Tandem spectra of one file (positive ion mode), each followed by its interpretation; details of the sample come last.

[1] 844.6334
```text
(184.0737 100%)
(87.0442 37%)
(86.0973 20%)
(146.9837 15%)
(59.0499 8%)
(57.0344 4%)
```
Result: No confident match or formula. tR 445 s.

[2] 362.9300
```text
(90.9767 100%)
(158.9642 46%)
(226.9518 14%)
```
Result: Reads as salt cluster ion (C2H9O10SNa6+). tR 446 s.

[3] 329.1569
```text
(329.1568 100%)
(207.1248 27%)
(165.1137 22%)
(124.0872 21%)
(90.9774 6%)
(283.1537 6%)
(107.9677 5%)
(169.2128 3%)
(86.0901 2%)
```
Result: Unassigned. tR 448 s.

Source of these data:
Sample origin: Homo sapiens
Mass spectrometer: Q Exactive
Preparation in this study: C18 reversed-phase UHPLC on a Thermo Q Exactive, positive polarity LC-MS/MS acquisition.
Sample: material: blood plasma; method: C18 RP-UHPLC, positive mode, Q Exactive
Project: ONR HumanStudy
Tags: Sleep
MassIVE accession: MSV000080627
